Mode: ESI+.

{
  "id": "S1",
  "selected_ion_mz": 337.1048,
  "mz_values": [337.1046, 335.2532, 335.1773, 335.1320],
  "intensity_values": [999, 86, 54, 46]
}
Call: Ion formula probably C18H18NaO5+. tR 507 s.

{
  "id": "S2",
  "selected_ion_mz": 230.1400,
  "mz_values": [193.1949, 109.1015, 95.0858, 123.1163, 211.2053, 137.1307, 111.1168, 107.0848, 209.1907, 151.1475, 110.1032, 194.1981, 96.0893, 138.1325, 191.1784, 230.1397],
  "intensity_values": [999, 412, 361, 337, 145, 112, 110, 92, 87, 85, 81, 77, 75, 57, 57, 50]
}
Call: Low-mass fragments fit 151.1475 C11H19+, 123.1163 C9H15+, 111.1168 C8H15+, 109.1015 C8H13+, 107.0848 C8H11+, 95.0858 C7H11+. tR 428 s.

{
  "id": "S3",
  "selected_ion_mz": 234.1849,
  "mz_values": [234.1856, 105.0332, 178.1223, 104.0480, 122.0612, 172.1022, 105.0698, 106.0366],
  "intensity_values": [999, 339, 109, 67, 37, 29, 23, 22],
  "annotation": ["C15H24NO+ (precursor)", "C7H5O+", "C11H16NO+ loss of C4H8", "", "", "", "C8H9+", ""]
}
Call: Tentatively N,N-dibutylbenzamide, CCCCN(CCCC)C(=O)c1ccccc1 (C15H23NO, [M+H]+). (p = 0.51). tR 270 s.
Chance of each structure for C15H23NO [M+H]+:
  N,N-dibutylbenzamide, CCCCN(CCCC)C(=O)c1ccccc1 51%
  something else 49%

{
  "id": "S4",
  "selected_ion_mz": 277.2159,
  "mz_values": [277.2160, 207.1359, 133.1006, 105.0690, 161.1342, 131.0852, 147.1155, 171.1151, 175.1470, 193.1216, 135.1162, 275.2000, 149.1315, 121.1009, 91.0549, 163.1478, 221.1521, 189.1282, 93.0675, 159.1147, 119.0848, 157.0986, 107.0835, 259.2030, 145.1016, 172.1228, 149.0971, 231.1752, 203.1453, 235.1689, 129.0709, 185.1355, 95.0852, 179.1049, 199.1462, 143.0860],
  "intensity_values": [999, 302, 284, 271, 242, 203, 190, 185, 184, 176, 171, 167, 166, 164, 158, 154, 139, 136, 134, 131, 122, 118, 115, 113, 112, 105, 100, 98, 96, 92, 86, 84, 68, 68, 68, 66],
  "annotation": ["C18H29O2+ (precursor)", "", "C10H13+", "C8H9+", "", "C10H11+", "", "", "C13H19+", "C12H17O2+ loss of C6H12", "C10H15+", "", "C11H17+", "C9H13+", "C7H7+", "C12H19+", "C14H21O2+ loss of C4H8", "C13H17O+ loss of C5H12O", "", "", "C9H11+", "", "", "", "C11H13+", "", "C10H13O+", "C16H23O+ loss of C2H6O", "", "C15H23O2+ loss of C3H6", "C10H9+", "", "C7H11+", "", "", "C11H11+"]
}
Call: Composition C18H29O2+; not identified further. (p = 1.00). tR 225 s.

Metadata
Source: Cyanobacteria
Instrument: maXis
Study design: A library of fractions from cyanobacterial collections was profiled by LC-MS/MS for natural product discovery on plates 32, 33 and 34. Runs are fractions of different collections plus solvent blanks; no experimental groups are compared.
Data set: Cyanobacteria Plate 32 33 34
